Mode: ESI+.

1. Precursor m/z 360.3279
57.0710 20 C4H9+
77.0385 9 C6H5+
91.0546 7
103.0565 15
105.0329 71 C7H5O+
105.0698 178 C8H9+
122.0967 83 C8H12N+
163.0748 153
174.9697 13
198.9528 7
214.9507 49
275.0142 24
301.0374 34
343.1559 9
343.2840 27
360.3256 999 C24H42NO+ (precursor)
Best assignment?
Tentatively C16 0 N-Acyl 2-phenylethylamine, CCCCCCCCCCCCCCCC(=O)NCCc1ccccc1 or a related isomer (C24H41NO, [M+H]+). Estimated probability 0.66. Eluted at 3.9 min.
Candidates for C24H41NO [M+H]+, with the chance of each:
- C16 0 N-Acyl 2-phenylethylamine, CCCCCCCCCCCCCCCC(=O)NCCc1ccccc1: 0.66
- not listed: 0.34

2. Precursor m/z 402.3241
88.1142 24
113.0609 41 C6H9O2+
128.0514 15
129.0531 15
135.0804 22 C9H11O+
184.0740 35
282.1314 22
283.2625 175 C18H35O2+
301.1481 33
342.1019 24
367.2822 25 C22H39O4+ (loss of H2O + NH3)
385.2105 38
385.2943 463 C22H41O5+ (loss of NH3)
385.3260 57
402.3239 999 C22H44NO5+ (precursor)
Annotation?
Best ion formula, uncertain: C22H44NO5+. Estimated probability 0.69. Eluted at 3.9 min.

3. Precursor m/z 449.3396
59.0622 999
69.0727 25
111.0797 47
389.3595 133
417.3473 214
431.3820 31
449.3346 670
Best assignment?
Best ion formula, uncertain: C29H46NaO2+. This ion alone may not settle the call. Eluted at 4.0 min.

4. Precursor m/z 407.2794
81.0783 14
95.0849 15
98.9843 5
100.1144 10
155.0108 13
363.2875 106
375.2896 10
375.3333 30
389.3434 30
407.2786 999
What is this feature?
Losses from the precursor: CO2 to 363.2875. Tentative formulas, best first: C24H39O5+ (score 0.37, explains 42%). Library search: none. Eluted at 4.0 min.

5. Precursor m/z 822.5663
184.0730 211 C5H15NO4P+
639.4895 42 C41H68O3P+
763.4772 29
804.5562 579 C46H79NO8P+ (loss of H2O)
822.5631 999 C46H81NO9P+ (precursor)
What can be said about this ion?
Probably PC 38:6;O, C46H80NO9P, as [M+H]+. Estimated probability 0.83. Eluted at 4.0 min.

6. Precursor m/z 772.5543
184.0726 387 C5H15NO4P+
754.5408 999 C42H77NO8P+ (loss of H2O)
772.5516 945 C42H79NO9P+ (precursor)
Best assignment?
A weak lead: PC 34:3;O, C42H78NO9P, [M+H]+. This ion alone may not settle the call. Estimated probability 0.59. Eluted at 4.0 min.

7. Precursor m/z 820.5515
184.0723 31
429.2422 8
430.2447 9
637.4822 167
761.4745 148 C41H71NaO9P+ (loss of C3H9N)
802.5403 60 C44H78NNaO8P+ (loss of H2O)
817.9291 6
820.5492 999 C44H80NNaO9P+ (precursor)
What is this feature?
C44H80NNaO9P+; most likely C44H80NO9P as [M+Na]+. No structure assigned. Likely class: Glycerophospholipids. Estimated probability 0.89. Eluted at 4.0 min.

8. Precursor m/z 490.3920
83.0866 75 C6H11+
100.1116 938 C6H14N+
336.1178 20
391.2870 62
455.3359 36
490.3914 999 C30H52NO4+ (precursor)
What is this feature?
C30H52NO4+; most likely C30H51NO4 as [M+H]+. No structure assigned. Estimated probability 0.87. Eluted at 4.1 min.

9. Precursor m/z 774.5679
184.0727 253 C5H15NO4P+
756.5549 999 C42H79NO8P+ (loss of H2O)
774.5647 332 C42H81NO9P+ (precursor)
Annotation?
Best ion formula, uncertain: C42H81NO9P+. Estimated probability 0.53. Eluted at 4.2 min.

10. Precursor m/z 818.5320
184.0726 49
503.2202 5
635.4665 190
741.4520 6
759.4592 247 C41H69NaO9P+ (loss of C3H9N)
800.5798 63
818.5331 999 C44H78NNaO9P+ (precursor)
Identity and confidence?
A weak lead: PC 36:5;O, C44H78NO9P, [M+Na]+. This ion alone may not settle the call. Estimated probability 0.66. Eluted at 4.2 min.

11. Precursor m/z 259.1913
55.0590 161
98.9774 216
101.0601 481 C5H9O2+
111.0464 229
129.0541 999 C6H9O3+
158.0168 55
240.9863 203
242.1445 68
What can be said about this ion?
Tentatively dibutyladipate, CCCCOC(=O)CCCCC(=O)OCCCC or a related isomer (C14H26O4, [M+H]+). Likely class: Fatty Acyls. A better scan would help confirm this. Estimated probability 0.50. Eluted at 4.2 min.
Candidates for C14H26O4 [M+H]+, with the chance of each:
- dibutyladipate, CCCCOC(=O)CCCCC(=O)OCCCC: 0.42
- Diisobutyl adipate, CC(C)COC(=O)CCCCC(=O)OCC(C)C: 0.08
- 6-octoxy-6-oxohexanoic acid, CCCCCCCCOC(=O)CCCCC(=O)O: 0.04
- Mono(2-ethylhexyl) adipate, CCCCC(CC)COC(=O)CCCCC(=O)O: 0.03
- not listed: 0.43

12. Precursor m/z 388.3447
55.0561 25
57.0720 53
71.0877 77
83.0494 24
101.0590 147 C5H9O2+
111.0439 210 C6H7O2+
129.0540 999 C6H9O3+
147.0644 334 C6H11O4+
241.1793 232
259.1903 267 C14H27O4+ (piece *OC(=O)CCCCC(=O)OCC(CC)CCCC)
328.0864 27
355.0687 23
357.2946 43
370.1229 23
371.2323 46
371.2560 29
371.3162 980 C22H43O4+ (loss of NH3)
What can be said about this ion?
[M+NH4]+ of C22H42O4, probably Di(2-ethylhexyl) adipate, CCCCC(CC)COC(=O)CCCCC(=O)OCC(CC)CCCC. Likely class: Fatty Acyls. Estimated probability 0.85. Eluted at 4.2 min.
Candidates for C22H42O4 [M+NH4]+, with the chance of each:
- Di(2-ethylhexyl) adipate, CCCCC(CC)COC(=O)CCCCC(=O)OCC(CC)CCCC: 0.85
- Dioctyl adipate, CCCCCCCCOC(=O)CCCCC(=O)OCCCCCCCC: 0.07
- not listed: 0.08

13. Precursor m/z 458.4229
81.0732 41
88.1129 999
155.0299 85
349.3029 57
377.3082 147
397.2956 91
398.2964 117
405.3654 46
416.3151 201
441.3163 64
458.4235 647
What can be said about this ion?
Small ions: 88.1129 C5H14N+. Tentative formulas, best first: C27H56NO4+ (score 0.12, explains 27%). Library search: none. Eluted at 4.2 min.

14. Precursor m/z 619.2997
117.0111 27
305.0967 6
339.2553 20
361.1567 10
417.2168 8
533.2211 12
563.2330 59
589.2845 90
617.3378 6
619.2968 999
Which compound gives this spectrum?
Losses from the precursor: CH2O to 589.2845, C4H8 to 563.2330. No formula scored well. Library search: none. Eluted at 4.3 min.

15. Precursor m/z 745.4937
163.1111 46 C11H15O+
219.1743 999 C15H23O+
672.4068 36
728.4680 101 C44H62N3O6+ (loss of NH3)
745.4944 671 C44H65N4O6+ (precursor)
Identity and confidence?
Tentatively CC(C)(C)c1cc(Cn2c(=O)n(Cc3cc(C(C)(C)C)c(O)c(C(C)(C)C)c3)c(=O)n(Cc3cc(C(C)(C)C)c(O)c(C(C)(C)C)c3)c2=O)ccc1O (C44H61N3O6, [M+NH4]+). Likely class: Benzene and substituted derivatives. Estimated probability 0.67. Eluted at 4.3 min.
Candidates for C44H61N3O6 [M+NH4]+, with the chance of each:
- CC(C)(C)c1cc(Cn2c(=O)n(Cc3cc(C(C)(C)C)c(O)c(C(C)(C)C)c3)c(=O)n(Cc3cc(C(C)(C)C)c(O)c(C(C)(C)C)c3)c2=O)ccc1O: 0.67
- not listed: 0.33

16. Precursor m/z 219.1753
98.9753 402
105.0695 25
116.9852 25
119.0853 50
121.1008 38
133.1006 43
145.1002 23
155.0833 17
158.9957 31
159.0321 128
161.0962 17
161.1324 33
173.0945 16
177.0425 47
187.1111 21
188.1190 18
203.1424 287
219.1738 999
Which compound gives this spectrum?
The ion is C15H23O+. Eluted at 4.3 min.

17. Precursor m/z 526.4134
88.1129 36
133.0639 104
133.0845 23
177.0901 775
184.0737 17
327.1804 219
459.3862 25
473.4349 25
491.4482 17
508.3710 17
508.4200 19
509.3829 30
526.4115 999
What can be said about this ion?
Tentative formulas, best first: C30H56NO6+ (score 0.68, explains 71%). If C30H56NO6+: fragment formulas: 327.1804 C17H27O6+, 177.0901 C11H13O2+, 133.0639 C9H9O+. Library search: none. Eluted at 4.3 min.

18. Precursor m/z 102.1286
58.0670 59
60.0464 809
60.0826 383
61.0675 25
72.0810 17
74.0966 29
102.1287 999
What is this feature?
Best ion formula, uncertain: C6H16N+. Eluted at 4.4 min.

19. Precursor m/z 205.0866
121.0279 210 C7H5O2+ (loss of C5H8O)
134.0952 30
149.0229 999 C8H5O3+ (loss of C4H8)
Best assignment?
The ion is C12H13O3+. Estimated probability 0.93. Eluted at 4.4 min.
Candidates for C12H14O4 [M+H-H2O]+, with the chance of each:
- Diethyl phthalate, CCOC(=O)c1ccccc1C(=O)OCC: 0.27
- not listed: 0.73

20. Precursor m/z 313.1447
57.0721 22
65.0396 29
91.0544 780 C7H7+
121.0286 49 C7H5O2+
149.0226 999 C8H5O3+
205.0853 172 C12H13O3+
239.0705 25
253.2164 21
313.1433 166 C19H21O4+ (precursor)
Identity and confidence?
Likely Benzyl butyl phthalate, CCCCOC(=O)c1ccccc1C(=O)OCc1ccccc1 or a close isomer (C19H20O4, [M+H]+). Likely class: Benzene and substituted derivatives. Estimated probability 0.90. Eluted at 4.4 min.
Candidates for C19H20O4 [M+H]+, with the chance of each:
- Benzyl butyl phthalate, CCCCOC(=O)c1ccccc1C(=O)OCc1ccccc1: 0.90
- not listed: 0.10

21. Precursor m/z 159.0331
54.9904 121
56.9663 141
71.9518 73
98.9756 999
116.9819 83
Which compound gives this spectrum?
Reads as inorganic or metal-containing ion. Estimated probability 0.80. Eluted at 4.4 min.

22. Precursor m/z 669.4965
146.9825 10
446.4362 11
486.4295 225
610.4233 322 C32H62NNaO6P+ (loss of C3H9N)
667.3397 10
669.4976 999 C35H71N2NaO6P+ (precursor)
Which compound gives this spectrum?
A weak lead: SM 30:1;O2, C35H71N2O6P, [M+Na]+. Estimated probability 0.54. Eluted at 4.4 min.

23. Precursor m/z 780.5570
184.0727 178 C5H15NO4P+
597.5004 51
721.4926 54
762.5482 12 C44H77NO7P+ (loss of H2O)
780.5590 999 C44H79NO8P+ (precursor)
Annotation?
C44H79NO8P+; most likely C44H78NO8P as [M+H]+. No structure assigned. Likely class: Glycerophospholipids. Estimated probability 0.89. Eluted at 4.4 min.

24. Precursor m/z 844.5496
661.4816 190
785.4751 215 C43H71NaO9P+ (loss of C3H9N)
844.5505 999 C46H80NNaO9P+ (precursor)
What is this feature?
Probably PC 38:6;O, C46H80NO9P, as [M+Na]+. Estimated probability 0.79. Eluted at 4.4 min.

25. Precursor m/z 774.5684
184.0735 299 C5H15NO4P+
756.5568 999 C42H79NO8P+ (loss of H2O)
774.5668 512 C42H81NO9P+ (precursor)
Annotation?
Probably PC 34:2;O, C42H80NO9P, as [M+H]+. Estimated probability 0.75. Eluted at 4.5 min.

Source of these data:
Study design: Pregnant sheep were exposed to three doses of bisphenol A (BPA) during gestation, and plasma lipid profiles were compared with untreated controls. The aim is to test whether gestational BPA exposure alters circulating free fatty acids and causes dyslipidemia.
Run type: pooled QC
Study: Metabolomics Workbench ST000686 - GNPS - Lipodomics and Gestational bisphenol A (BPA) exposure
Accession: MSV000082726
